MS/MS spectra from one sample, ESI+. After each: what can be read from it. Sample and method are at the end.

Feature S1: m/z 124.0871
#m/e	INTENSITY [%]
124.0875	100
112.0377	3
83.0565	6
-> Ion formula C6H10N3+; adduct and structure open. This scan alone may not settle the call. Observed at 517 s.

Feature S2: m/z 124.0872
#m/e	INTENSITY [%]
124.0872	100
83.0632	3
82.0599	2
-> Ion formula C6H10N3+; adduct and structure open. This scan alone may not settle the call. Observed at 519 s.

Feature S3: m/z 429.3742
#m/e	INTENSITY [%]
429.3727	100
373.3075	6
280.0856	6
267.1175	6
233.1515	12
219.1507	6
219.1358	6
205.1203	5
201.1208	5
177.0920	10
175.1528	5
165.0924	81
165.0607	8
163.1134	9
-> Ion formula C29H49O2+; adduct and structure open. This scan alone may not settle the call. Observed at 521 s.

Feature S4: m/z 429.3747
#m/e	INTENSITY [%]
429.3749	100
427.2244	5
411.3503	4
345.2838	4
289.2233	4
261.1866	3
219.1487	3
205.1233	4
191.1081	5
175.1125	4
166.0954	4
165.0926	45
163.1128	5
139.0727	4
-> Ion formula C29H49O2+; adduct and structure open. This scan alone may not settle the call. Observed at 522 s.

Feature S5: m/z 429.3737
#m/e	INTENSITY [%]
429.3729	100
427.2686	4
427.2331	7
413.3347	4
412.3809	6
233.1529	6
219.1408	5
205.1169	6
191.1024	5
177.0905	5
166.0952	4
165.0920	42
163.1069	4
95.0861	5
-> Ion formula probably C29H49O2+. Observed at 523 s.

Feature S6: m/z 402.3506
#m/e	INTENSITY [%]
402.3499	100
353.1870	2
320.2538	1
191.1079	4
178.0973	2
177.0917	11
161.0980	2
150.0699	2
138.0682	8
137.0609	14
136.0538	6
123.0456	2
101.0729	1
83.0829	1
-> No formula scored well. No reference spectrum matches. Observed at 524 s.

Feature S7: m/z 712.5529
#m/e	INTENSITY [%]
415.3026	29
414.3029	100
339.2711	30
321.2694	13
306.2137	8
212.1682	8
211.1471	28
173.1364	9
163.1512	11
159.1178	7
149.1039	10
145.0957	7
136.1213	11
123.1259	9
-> Ion formula C44H74NO6+; adduct and structure open. This scan alone may not settle the call. Observed at 525 s.

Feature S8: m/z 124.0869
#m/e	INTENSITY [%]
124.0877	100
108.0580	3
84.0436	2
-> Ion formula C6H10N3+; adduct and structure open. This scan alone may not settle the call. Observed at 526 s.

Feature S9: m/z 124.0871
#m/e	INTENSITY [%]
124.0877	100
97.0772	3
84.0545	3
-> Ion formula C6H10N3+; adduct and structure open. This scan alone may not settle the call. Observed at 527 s.

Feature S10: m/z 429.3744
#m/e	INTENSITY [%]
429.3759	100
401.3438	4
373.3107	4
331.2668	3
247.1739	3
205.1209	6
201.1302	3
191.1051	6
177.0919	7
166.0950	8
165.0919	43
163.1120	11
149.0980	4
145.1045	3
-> Tentative formulas, best first: C29H49O2+ (score 0.59, explains 63%). Under C29H49O2+: main product ions: 401.3438 C27H45O2+, 373.3107 C25H41O2+, 205.1209 C13H17O2+, 191.1051 C12H15O2+, 177.0919 C11H13O2+, 165.0919 C10H13O2+, 163.1120 C11H15O+. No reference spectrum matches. Observed at 527 s.

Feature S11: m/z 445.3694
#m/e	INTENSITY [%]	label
445.3677	100	C29H49O3+ (precursor)
443.3578	27
427.3579	29	C29H47O2+
418.3797	25
307.2997	95	C21H39O+
289.2888	56	C21H37+
231.1444	19
223.0992	20
210.2009	25
193.0850	31	C11H13O3+
177.1669	20
165.0901	40	C10H13O2+
95.0862	49	C7H11+
83.0851	84	C6H11+
-> Ion formula probably C29H49O3+. Observed at 531 s.

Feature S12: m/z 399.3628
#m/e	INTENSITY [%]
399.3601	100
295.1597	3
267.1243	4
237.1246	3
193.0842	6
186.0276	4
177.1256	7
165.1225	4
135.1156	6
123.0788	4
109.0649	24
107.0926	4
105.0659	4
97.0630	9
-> Ion formula probably C28H47O+. Observed at 552 s.

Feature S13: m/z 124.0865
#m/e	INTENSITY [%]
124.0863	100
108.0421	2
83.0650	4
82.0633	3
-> Ion formula C6H10N3+; adduct and structure open. This scan alone may not settle the call. Observed at 554 s.

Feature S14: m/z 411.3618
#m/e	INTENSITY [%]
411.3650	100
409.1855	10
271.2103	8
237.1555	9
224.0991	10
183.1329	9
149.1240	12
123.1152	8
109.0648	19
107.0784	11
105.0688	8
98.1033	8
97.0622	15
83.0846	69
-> Ion formula probably C29H47O+. Observed at 557 s.

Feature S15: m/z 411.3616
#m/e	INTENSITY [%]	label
411.3591	100	C29H47O+ (precursor)
409.2142	12
251.1295	13
193.1619	10
187.1140	9
163.1471	12	C12H19+
149.1298	8
141.0656	10
135.1218	12
109.0998	12
109.0666	20
97.1023	10
97.0655	26	C6H9O+
83.0857	87	C6H11+
-> Ion formula probably C29H47O+. Observed at 558 s.
Possible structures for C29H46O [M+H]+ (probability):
Stigmasta-4,22-dien-3-one, CCC(C=CC(C)C1CCC2C3CCC4=CC(=O)CCC4(C)C3CCC12C)C(C)C 0.14
CCC(=CCC(C)C)C(C)C1CCC2C3CCC4=CC(=O)CCC4(C)C3CCC12C 0.05
CC(C)=C(C)CCC(C)C1CCC2C3C(C)CC4=CC(=O)CCC4(C)C3CCC12C 0.04
Stigmasta-4,25-dien-3-one, C=C(C)C(CC)CCC(C)C1CCC2C3CCC4=CC(=O)CCC4(C)C3CCC12C 0.03
C=C(CCC(C)C1CCC2C3CCC4=CC(=O)CCC4(C)C3CCC12C)C(C)(C)C 0.03
none of these 0.71

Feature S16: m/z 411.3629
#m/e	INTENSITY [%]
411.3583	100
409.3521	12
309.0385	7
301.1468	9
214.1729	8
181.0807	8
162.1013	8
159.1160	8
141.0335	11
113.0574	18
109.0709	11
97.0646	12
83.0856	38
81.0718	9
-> Fragments with one fitting formula: 159.1160 C12H15+, 83.0856 C6H11+. No formula scored well. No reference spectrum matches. Observed at 559 s.

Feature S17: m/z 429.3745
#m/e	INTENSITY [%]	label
429.3736	100	C29H49O2+ (precursor)
411.3612	3	C29H47O+
373.3144	3
303.2330	4	C20H31O2+
233.1526	3	C15H21O2+
219.1395	5
205.1243	5
191.1076	6	C12H15O2+
177.0921	4
175.1128	3
166.0952	6
165.0916	46	C10H13O2+
163.1129	7
149.0935	3
-> Ion formula C29H49O2+; adduct and structure open. This scan alone may not settle the call. Observed at 559 s.
Possible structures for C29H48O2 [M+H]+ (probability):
Cc1c(C)c2c(c(C)c1O)CCC(C)(C=CCC(C)CCCC(C)CCCC(C)C)O2 0.28
Cc1c(C)c2c(c(C)c1O)CCC(C)(CCCC(C)CCCC(C)CCC1CC1C)O2 0.04
C=C(C)C(CCC(C)CCCC(C)C)CCC1(C)CCc2c(C)c(O)c(C)c(C)c2O1 0.03
none of these 0.65

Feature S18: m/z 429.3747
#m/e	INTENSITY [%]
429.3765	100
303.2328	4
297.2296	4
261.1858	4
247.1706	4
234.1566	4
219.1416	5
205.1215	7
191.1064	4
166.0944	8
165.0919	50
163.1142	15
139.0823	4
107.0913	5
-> Fragments with one fitting formula: 165.0919 C10H13O2+. Tentative formulas, best first: C29H49O2+ (score 0.33, explains 45%). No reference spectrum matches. Observed at 560 s.

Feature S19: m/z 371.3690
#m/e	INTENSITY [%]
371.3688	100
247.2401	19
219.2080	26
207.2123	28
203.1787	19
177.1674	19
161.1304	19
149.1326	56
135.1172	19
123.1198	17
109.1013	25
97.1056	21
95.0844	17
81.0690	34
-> Ion formula probably C27H47+. Observed at 568 s.

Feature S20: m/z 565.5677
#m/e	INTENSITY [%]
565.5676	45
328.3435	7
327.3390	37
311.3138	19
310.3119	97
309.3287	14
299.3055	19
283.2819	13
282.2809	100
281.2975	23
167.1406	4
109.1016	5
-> Ion formula probably C36H73N2O2+. This spectrum alone may not be enough to confirm it. Observed at 572 s.

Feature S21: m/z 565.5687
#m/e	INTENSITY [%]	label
565.5681	100	C36H73N2O2+ (precursor)
547.5539	4	C36H71N2O+
328.3459	11
327.3379	41	C20H43N2O+
311.3156	12
310.3133	53
309.3278	23	C20H41N2+
300.3100	6
299.3062	48	C18H39N2O+
283.2837	13
282.2797	53	C18H36NO+
281.2967	20	C18H37N2+
-> Likely N-[2-(hexadecanoylamino)ethyl]octadecanamide, CCCCCCCCCCCCCCCCCC(=O)NCCNC(=O)CCCCCCCCCCCCCCC or a close isomer (C36H72N2O2, [M+H]+). Observed at 573 s.
Possible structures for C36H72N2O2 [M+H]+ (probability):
N-[2-(hexadecanoylamino)ethyl]octadecanamide, CCCCCCCCCCCCCCCCCC(=O)NCCNC(=O)CCCCCCCCCCCCCCC 0.72
none of these 0.28

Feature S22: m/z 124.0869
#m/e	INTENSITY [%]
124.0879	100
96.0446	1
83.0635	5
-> Ion formula C6H10N3+; adduct and structure open. This scan alone may not settle the call. Observed at 578 s.

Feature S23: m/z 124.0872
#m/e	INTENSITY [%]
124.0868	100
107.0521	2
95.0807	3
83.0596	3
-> Ion formula probably C6H10N3+. Observed at 579 s.

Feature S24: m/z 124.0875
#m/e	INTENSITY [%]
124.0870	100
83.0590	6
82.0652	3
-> Ion formula probably C6H10N3+. This scan alone may not settle the call. Observed at 581 s.

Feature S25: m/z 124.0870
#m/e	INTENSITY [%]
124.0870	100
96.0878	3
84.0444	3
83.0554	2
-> Ion formula C6H10N3+; adduct and structure open. This scan alone may not settle the call. Observed at 583 s.

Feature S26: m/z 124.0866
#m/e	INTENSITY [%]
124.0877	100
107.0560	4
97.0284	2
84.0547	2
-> Ion C6H10N3+, likely [M+H]+ of C6H9N3; structure open. Observed at 585 s.

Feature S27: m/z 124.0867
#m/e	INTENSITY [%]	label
124.0872	100	C6H10N3+ (precursor)
84.0422	2
83.0614	4	C4H7N2+
-> Ion formula C6H10N3+; adduct and structure open. Likely class: Diazines. This scan alone may not settle the call. Observed at 588 s.

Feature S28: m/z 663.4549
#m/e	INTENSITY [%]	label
663.4509	52	C42H64O4P+ (precursor)
608.3890	30
607.3845	51
552.3417	8
551.3348	22
496.2733	24	C30H41O4P+•
495.2651	56	C30H40O4P+
440.2061	25
439.2032	100	C26H32O4P+
384.1474	10
383.1441	37
328.0807	14
327.0778	66	C18H16O4P+
251.0475	31
-> Likely Tris(2,4-di-tert-butylphenyl)phosphate, CC(C)(C)c1ccc(OP(=O)(Oc2ccc(C(C)(C)C)cc2C(C)(C)C)Oc2ccc(C(C)(C)C)cc2C(C)(C)C)c(C(C)(C)C)c1 (C42H63O4P, [M+H]+). Likely class: Organic phosphoric acids and derivatives. Observed at 593 s.
Possible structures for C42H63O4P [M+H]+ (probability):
Tris(2,4-di-tert-butylphenyl)phosphate, CC(C)(C)c1ccc(OP(=O)(Oc2ccc(C(C)(C)C)cc2C(C)(C)C)Oc2ccc(C(C)(C)C)cc2C(C)(C)C)c(C(C)(C)C)c1 0.81
none of these 0.19

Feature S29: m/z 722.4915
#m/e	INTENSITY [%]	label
685.4357	14
665.4641	8
664.4581	42
663.4543	100	C42H64O4P+
608.3951	13	C38H57O4P+•
607.3910	26	C38H56O4P+
551.3314	11	C34H48O4P+
496.2702	12
495.2668	49	C30H40O4P+
440.2074	11
439.2030	27	C26H32O4P+
383.1410	14
327.0789	24
251.0491	8
-> Ion formula probably C44H69NO5P+. Observed at 594 s.
